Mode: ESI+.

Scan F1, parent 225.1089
major (above 15% of base peak): 163.072 [C8H12NaO2+ (loss of C2H6O2)] | minor (below 15%): 165.088 [C8H14NaO2+ (loss of C2H4O2)],225.111 [precursor]
Result: Ion formula probably C10H18NaO4+. This spectrum alone may not be enough to confirm it. Elutes at 4.4 min.

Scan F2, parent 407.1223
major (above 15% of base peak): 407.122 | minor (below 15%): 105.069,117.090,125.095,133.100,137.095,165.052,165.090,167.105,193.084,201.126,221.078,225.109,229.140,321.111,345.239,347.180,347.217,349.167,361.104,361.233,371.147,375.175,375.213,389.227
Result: Precursor loses HCl to 371.147. Low-mass fragments fit 137.095 C9H13O+, 133.100 C10H13+, 125.095 C8H13O+, 105.069 C8H9+. Elutes at 8.2 min.

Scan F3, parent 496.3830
major (above 15% of base peak): 57.071 [C4H9+],59.050 [C3H7O+],71.086 [C5H11+],73.028 [C3H5O2+],85.101 [C6H13+],89.059 [C4H9O2+],103.039 [C4H7O3+],117.054 [C5H9O3+],117.090 [C6H13O2+],133.085 [C6H13O3+],177.112 [C8H17O4+],227.199 [C14H27O2+],283.174 [C12H27O7+] | minor (below 15%): 59.047,83.086 [C6H11+],87.044 [C4H7O2+],97.101 [C7H13+],99.117 [C7H15+],101.060 [C5H9O2+],103.075 [C5H11O2+],107.070 [C4H11O3+],109.101 [C8H13+],111.117 [C8H15+],113.132 [C8H17+],115.075 [C6H11O2+],121.101 [C9H13+],130.087 [C6H12NO2+],151.097,161.081 [C7H13O4+],175.096 [C8H15O4+],195.122 [C8H19O5+],205.106 [C9H17O5+],238.027,239.149 [C10H23O6+],311.169 [C13H27O8+],403.160
Result: Ion formula probably C25H54NO8+. Elutes at 10.3 min.

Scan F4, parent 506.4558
major (above 15% of base peak): 107.085 [C8H11+],123.116 [C9H15+],123.979,142.938,171.138 [C10H19O2+],268.228 | minor (below 15%): 50.078,51.069,53.903,55.079,57.059,60.089,73.037,118.044,118.120,121.101 [C9H13+],133.101 [C10H13+],151.112 [C10H15O+],152.803,172.860,208.780,208.798,234.912,386.176,417.269,479.346
Result: Ion formula probably C32H60NO3+. Elutes at 11.7 min.

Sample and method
Source given for the study: environmental samples
Instrument: LTQ Orbitrap Elite
Material: sea spray aerosol on filter
Dataset: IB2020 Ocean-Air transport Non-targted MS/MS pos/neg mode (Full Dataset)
